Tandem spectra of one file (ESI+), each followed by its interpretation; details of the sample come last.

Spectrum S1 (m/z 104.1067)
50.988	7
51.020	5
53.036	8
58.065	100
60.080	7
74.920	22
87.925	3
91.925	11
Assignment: Composition C5H14NO+; not identified further. This scan alone may not settle the call. Eluted at 142 s.
Peaks: 60.080: C3H10N+ loss of C2H4O | 58.065: C3H8N+ loss of C2H6O

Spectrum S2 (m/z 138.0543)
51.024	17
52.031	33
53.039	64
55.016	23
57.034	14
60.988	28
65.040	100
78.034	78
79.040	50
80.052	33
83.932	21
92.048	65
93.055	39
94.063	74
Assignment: Composition C7H8NO2+; not identified further. This scan alone may not settle the call. Eluted at 127 s.

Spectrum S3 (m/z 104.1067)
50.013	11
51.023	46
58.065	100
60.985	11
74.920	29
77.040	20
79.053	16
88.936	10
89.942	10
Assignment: Composition C5H14NO+; not identified further. This scan alone may not settle the call. Eluted at 133 s.

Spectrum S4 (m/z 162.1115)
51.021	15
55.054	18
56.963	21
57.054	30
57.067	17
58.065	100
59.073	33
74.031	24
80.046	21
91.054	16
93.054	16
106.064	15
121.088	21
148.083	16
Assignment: Composition C7H16NO3+; not identified further. Eluted at 132 s.

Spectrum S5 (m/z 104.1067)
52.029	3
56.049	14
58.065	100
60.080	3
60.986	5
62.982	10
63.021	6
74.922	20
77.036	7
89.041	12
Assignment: Composition C5H14NO+; not identified further. This scan alone may not settle the call. Eluted at 148 s.
Peaks: 58.065: C3H8N+ loss of C2H6O | 56.049: C3H6N+ loss of C2H8O

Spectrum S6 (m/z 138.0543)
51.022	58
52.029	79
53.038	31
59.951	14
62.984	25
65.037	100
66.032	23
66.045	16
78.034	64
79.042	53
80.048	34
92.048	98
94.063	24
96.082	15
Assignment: Composition C7H8NO2+; not identified further. Likely class: Pyridines and derivatives. This scan alone may not settle the call. Eluted at 150 s.
Peaks: 92.048: C6H6N+ loss of CH2O2 | 78.034: C5H4N+ loss of C2H4O2 | 53.038: C4H5+ loss of C3H3NO2 | 51.022: C4H3+ loss of C3H5NO2

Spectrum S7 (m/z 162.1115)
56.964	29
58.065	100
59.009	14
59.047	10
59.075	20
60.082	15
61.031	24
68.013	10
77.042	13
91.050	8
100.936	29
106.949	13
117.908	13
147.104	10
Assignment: Ion formula probably C7H16NO3+. Much of the strong signal is not assigned to this ion. Eluted at 139 s.

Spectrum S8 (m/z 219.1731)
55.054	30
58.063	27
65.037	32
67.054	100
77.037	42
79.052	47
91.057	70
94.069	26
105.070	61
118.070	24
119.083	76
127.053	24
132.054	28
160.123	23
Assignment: Composition C15H23O+; not identified further. Much of the strong signal is not assigned to this ion. Eluted at 131 s.

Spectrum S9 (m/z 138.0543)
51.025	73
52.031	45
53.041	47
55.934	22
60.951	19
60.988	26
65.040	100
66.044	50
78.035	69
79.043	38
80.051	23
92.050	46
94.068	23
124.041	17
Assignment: Composition C7H8NO2+; not identified further. This scan alone may not settle the call. Much of the strong signal is not assigned to this ion. Eluted at 131 s.

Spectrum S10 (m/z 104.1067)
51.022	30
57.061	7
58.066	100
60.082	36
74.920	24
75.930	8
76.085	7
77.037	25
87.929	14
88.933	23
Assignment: Composition C5H14NO+; not identified further. This scan alone may not settle the call. Eluted at 144 s.

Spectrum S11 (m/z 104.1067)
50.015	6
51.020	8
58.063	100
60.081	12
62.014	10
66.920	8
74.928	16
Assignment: Composition C5H14NO+; not identified further. This scan alone may not settle the call. Much of the strong signal is not assigned to this ion. Eluted at 138 s.

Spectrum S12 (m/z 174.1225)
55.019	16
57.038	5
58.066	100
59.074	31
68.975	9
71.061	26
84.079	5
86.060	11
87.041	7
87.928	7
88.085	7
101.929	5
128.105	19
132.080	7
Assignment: Ion formula probably C7H16N3O2+. Eluted at 135 s.
Peaks: 88.085: C3H10N3+ loss of C4H6O2 | 86.060: C4H8NO+ loss of C3H8N2O | 71.061: C3H7N2+ | 58.066: C3H8N+ | 55.019: C3H3O+

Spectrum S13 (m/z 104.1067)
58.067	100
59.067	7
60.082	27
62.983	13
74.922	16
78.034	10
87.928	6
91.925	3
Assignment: Composition C5H14NO+; not identified further. This scan alone may not settle the call. Much of the strong signal is not assigned to this ion. Eluted at 156 s.

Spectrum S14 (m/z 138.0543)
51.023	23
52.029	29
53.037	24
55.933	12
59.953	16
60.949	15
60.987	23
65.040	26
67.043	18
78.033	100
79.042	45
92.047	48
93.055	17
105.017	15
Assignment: Composition C7H8NO2+; not identified further. This scan alone may not settle the call. Eluted at 145 s.
Peaks: 78.033: C5H4N+ loss of C2H4O2 | 65.040: C5H5+ loss of C2H3NO2 | 53.037: C4H5+ loss of C3H3NO2 | 51.023: C4H3+ loss of C3H5NO2

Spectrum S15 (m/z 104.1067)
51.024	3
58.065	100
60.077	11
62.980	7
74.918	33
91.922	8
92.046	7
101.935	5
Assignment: Composition C5H14NO+; not identified further. This scan alone may not settle the call. Eluted at 146 s.
Peaks: 58.065: C3H8N+ loss of C2H6O

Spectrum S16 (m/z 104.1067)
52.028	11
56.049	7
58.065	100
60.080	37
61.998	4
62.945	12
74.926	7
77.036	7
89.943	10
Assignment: Likely Choline, C[N+](C)(C)CCO (C5H14NO, [M]+). Eluted at 139 s.
Structure candidates for C5H14NO [M]+, most likely first: Choline, C[N+](C)(C)CCO: 89% | something else: 11%
Peaks: 60.080: C3H10N+ protonated trimethylamine | 58.065: C3H8N+ dimethyliminium | 56.049: C3H6N+ loss of C2H8O

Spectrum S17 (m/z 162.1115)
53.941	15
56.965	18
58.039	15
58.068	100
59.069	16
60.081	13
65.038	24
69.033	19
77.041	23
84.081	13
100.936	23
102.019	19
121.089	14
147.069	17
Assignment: Ion formula probably C7H16NO3+. Much of the strong signal is not assigned to this ion. Eluted at 143 s.

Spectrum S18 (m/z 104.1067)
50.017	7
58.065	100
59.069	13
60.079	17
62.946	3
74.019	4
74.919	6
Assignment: Composition C5H14NO+; not identified further. Likely class: Organonitrogen compounds. This scan alone may not settle the call. Eluted at 140 s.
Peaks: 58.065: C3H8N+ loss of C2H6O

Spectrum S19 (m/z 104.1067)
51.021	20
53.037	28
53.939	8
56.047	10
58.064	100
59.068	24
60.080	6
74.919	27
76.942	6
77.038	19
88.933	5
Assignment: Composition C5H14NO+; not identified further. Likely class: Organonitrogen compounds. This scan alone may not settle the call. Eluted at 131 s.
Peaks: 60.080: C3H10N+ loss of C2H4O | 58.064: C3H8N+ loss of C2H6O | 53.037: C4H5+ loss of CH9NO

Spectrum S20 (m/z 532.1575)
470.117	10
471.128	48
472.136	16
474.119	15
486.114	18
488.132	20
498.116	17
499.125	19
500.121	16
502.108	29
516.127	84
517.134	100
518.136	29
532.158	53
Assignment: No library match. No formula scored well. Mass differences fit C2H6O to 486.114, C2H4O2 to 472.136. Eluted at 150 s.

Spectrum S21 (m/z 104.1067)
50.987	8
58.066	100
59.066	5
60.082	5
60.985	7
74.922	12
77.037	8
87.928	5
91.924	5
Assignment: Composition C5H14NO+; not identified further. Likely class: Organonitrogen compounds. This scan alone may not settle the call. Eluted at 137 s.
Peaks: 58.066: C3H8N+ loss of C2H6O

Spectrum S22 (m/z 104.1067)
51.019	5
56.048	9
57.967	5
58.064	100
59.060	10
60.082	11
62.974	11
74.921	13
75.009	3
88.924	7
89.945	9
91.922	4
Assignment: Composition C5H14NO+; not identified further. Likely class: Organonitrogen compounds. This scan alone may not settle the call. Eluted at 148 s.
Peaks: 58.064: C3H8N+ loss of C2H6O | 56.048: C3H6N+ loss of C2H8O

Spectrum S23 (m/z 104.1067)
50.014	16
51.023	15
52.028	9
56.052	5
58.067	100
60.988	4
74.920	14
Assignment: Composition C5H14NO+; not identified further. This scan alone may not settle the call. Eluted at 136 s.

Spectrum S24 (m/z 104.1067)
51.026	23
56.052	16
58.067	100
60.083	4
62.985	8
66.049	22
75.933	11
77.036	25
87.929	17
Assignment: Composition C5H14NO+; not identified further. This scan alone may not settle the call. Much of the strong signal is not assigned to this ion. Eluted at 150 s.

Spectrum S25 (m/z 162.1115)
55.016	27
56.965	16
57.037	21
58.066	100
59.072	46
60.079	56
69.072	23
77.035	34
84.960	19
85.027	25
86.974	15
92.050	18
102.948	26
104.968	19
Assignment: Composition C7H16NO3+; not identified further. Much of the strong signal is not assigned to this ion. Eluted at 149 s.

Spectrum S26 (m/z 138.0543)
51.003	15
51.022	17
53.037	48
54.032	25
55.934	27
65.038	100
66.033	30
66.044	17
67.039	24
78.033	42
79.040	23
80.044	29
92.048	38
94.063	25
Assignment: Composition C7H8NO2+; not identified further. This scan alone may not settle the call. Eluted at 155 s.

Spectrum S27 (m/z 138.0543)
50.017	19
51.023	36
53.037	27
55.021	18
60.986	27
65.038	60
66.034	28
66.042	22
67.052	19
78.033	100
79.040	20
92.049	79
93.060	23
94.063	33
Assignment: Composition C7H8NO2+; not identified further. This scan alone may not settle the call. Eluted at 133 s.
Peaks: 92.049: C6H6N+ loss of CH2O2 | 78.033: C5H4N+ loss of C2H4O2 | 66.034: C4H4N+ loss of C3H4O2 | 65.038: C5H5+ loss of C2H3NO2 | 51.023: C4H3+ loss of C3H5NO2

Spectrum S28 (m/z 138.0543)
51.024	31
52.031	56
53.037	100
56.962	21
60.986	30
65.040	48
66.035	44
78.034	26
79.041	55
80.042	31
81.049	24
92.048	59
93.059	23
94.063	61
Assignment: Composition C7H8NO2+; not identified further. This scan alone may not settle the call. Eluted at 145 s.
Peaks: 78.034: C5H4N+ loss of C2H4O2 | 66.035: C4H4N+ loss of C3H4O2 | 65.040: C5H5+ loss of C2H3NO2 | 53.037: C4H5+ loss of C3H3NO2 | 51.024: C4H3+ loss of C3H5NO2

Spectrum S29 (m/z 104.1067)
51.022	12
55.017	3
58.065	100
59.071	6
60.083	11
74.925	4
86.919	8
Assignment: Likely Choline, C[N+](C)(C)CCO (C5H14NO, [M]+). Eluted at 141 s.
Structure candidates for C5H14NO [M]+, most likely first: Choline, C[N+](C)(C)CCO: 90% | something else: 10%
Peaks: 58.065: C3H8N+ dimethyliminium

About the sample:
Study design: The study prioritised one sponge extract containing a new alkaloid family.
Method: UPLC-QTOF MS/MS, Agilent 6545
Run type: standard
Title: Marine Specimens Lab
